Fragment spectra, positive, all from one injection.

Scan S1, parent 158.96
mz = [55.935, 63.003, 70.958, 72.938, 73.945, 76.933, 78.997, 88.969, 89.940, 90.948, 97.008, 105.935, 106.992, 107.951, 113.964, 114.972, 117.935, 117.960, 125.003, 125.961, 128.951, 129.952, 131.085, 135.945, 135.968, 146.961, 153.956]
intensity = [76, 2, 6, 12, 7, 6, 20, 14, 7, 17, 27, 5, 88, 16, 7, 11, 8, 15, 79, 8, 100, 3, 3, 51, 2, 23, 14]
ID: Reads as inorganic or metal-containing ion. (p = 0.80). tR 179 s.

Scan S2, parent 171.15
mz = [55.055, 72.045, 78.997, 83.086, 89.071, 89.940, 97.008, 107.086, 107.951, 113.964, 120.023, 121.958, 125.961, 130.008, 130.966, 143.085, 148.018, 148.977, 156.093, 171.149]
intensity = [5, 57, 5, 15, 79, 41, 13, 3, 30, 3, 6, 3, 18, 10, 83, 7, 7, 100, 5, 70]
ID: Low-mass fragments fit 89.071 C3H9N2O+, 83.086 C6H11+, 72.045 C3H6NO+. tR 180 s.

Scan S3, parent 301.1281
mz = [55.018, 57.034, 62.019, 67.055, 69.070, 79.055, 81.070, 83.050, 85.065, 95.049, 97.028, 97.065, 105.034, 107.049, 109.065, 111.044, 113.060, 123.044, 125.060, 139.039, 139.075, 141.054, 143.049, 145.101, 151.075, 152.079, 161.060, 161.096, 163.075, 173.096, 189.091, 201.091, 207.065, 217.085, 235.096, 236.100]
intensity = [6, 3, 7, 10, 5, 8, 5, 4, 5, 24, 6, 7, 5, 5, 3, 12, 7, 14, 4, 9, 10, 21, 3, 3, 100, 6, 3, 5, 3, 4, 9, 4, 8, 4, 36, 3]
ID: Low-mass fragments fit 141.054 C7H9O3+, 123.044 C7H7O2+, 95.049 C6H7O+. tR 180 s.

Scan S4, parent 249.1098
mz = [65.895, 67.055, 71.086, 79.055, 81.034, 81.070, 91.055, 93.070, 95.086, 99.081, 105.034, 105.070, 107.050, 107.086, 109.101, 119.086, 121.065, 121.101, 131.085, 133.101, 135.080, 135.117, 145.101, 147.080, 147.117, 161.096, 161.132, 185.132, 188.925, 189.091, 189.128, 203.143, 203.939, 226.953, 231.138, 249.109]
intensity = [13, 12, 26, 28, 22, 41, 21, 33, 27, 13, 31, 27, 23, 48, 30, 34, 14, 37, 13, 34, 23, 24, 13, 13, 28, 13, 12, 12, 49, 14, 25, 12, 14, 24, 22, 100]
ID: Low-mass fragments fit 119.086 C9H11+, 107.086 C8H11+, 81.070 C6H9+. tR 180 s.

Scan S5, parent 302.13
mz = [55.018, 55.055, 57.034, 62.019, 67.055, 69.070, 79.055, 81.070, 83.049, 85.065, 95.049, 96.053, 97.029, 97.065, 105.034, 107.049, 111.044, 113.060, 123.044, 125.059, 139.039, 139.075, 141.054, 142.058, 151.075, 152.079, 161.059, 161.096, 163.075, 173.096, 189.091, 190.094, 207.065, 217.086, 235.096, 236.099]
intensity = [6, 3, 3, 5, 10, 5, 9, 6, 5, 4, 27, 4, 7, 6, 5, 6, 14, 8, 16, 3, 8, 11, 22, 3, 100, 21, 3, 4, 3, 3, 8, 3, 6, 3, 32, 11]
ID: Low-mass fragments fit 95.049 C6H7O+, 79.055 C6H7+, 67.055 C5H7+. tR 181 s.

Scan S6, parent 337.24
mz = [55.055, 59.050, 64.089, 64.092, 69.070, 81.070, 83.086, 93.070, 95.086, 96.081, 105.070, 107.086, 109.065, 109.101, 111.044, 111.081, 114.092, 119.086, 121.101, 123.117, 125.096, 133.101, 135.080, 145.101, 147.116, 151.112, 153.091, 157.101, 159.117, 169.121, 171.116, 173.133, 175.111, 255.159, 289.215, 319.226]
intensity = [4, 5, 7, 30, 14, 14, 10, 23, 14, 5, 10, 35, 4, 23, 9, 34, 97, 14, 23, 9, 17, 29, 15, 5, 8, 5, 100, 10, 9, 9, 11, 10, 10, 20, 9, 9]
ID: Low-mass fragments fit 114.092 C6H12NO+, 111.081 C7H11O+, 107.086 C8H11+. tR 181 s.

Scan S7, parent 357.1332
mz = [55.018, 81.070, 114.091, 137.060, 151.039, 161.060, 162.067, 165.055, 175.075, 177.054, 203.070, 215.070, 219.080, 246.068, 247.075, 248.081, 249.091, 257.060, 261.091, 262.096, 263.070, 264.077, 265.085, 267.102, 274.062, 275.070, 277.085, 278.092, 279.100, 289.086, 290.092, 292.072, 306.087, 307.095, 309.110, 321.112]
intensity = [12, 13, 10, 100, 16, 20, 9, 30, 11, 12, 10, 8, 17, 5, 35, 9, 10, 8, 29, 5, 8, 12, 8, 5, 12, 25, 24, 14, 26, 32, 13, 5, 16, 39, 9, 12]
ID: Low-mass fragments fit 151.039 C8H7O3+, 114.091 C6H12NO+, 81.070 C6H9+. tR 181 s.

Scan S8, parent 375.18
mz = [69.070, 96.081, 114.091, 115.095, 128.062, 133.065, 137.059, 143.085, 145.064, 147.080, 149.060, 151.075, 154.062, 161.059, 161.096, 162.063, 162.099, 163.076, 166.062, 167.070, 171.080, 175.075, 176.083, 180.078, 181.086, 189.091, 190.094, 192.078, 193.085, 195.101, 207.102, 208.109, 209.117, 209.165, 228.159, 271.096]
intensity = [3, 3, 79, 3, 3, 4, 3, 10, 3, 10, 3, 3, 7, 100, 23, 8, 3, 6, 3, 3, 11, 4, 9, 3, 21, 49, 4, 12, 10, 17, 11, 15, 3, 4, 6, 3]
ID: Low-mass fragments fit 147.080 C10H11O+, 114.091 C6H12NO+. tR 182 s.

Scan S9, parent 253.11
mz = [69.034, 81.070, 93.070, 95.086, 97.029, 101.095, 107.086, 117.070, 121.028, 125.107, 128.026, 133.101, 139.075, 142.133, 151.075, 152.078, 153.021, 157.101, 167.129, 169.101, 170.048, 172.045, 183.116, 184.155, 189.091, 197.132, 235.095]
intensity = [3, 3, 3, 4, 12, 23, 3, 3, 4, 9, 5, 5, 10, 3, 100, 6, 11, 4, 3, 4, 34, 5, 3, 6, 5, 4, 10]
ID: Low-mass fragments fit 125.107 C7H13N2+. tR 183 s.

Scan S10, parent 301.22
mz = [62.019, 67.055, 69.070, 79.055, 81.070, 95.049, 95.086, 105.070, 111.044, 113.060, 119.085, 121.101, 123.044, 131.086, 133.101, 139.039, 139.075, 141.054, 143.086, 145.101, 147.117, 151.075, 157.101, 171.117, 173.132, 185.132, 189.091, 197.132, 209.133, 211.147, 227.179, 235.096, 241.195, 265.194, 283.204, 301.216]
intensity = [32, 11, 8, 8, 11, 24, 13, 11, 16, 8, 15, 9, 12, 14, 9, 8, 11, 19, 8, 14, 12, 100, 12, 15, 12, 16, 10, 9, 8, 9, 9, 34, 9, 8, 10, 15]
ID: Low-mass fragments fit 95.086 C7H11+, 95.049 C6H7O+, 67.055 C5H7+. tR 184 s.

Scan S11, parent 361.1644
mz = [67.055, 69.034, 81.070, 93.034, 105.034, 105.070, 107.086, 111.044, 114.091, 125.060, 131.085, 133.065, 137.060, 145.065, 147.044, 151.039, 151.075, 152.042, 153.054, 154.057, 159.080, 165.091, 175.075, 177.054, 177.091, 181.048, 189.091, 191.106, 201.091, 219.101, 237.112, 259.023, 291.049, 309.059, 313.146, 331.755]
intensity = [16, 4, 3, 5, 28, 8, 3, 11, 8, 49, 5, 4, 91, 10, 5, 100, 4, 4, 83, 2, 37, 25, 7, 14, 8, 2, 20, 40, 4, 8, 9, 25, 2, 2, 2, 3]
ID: Low-mass fragments fit 153.054 C8H9O3+, 151.039 C8H7O3+, 125.060 C7H9O2+. tR 184 s.

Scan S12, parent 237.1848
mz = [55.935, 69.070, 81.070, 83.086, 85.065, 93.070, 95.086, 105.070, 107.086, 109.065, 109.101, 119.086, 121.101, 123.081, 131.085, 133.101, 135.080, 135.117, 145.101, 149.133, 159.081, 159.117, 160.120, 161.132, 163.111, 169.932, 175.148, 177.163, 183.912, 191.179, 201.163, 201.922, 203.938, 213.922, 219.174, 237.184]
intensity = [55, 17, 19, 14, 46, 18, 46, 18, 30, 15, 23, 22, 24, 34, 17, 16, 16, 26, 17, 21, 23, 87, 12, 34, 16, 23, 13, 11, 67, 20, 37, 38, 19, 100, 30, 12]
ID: Low-mass fragments fit 161.132 C12H17+, 95.086 C7H11+, 85.065 C5H9O+. tR 185 s.

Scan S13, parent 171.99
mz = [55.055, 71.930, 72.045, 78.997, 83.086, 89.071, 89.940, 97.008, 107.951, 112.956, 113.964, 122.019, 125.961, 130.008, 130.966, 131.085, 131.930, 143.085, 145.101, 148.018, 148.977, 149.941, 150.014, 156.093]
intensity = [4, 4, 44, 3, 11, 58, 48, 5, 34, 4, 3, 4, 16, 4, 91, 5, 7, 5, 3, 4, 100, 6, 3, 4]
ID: Reads as inorganic or metal-containing ion. (p = 0.80). tR 185 s.

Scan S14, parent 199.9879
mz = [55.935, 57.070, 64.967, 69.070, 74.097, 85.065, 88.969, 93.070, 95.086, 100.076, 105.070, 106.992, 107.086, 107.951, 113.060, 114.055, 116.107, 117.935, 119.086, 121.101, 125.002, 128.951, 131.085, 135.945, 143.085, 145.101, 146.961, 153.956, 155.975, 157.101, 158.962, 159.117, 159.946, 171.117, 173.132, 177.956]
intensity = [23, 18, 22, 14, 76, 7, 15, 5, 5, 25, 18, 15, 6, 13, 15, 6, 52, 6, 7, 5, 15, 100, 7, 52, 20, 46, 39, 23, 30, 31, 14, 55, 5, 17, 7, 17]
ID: Likely iron adduct ion: FeC5H8N2O3+. (p = 0.96). tR 186 s.

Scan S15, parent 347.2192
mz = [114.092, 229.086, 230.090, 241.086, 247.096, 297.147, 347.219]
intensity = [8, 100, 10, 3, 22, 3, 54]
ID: Low-mass fragments fit 114.092 C6H12NO+. tR 186 s.

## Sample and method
Species: Euphorbiaceae
Acquired on: Q-Exactive Plus
Preparation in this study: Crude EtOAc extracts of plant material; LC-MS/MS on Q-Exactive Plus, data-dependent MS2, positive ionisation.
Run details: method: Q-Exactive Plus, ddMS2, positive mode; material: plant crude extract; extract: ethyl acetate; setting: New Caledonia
Project: New Caledonian Euphorbiaceae part2
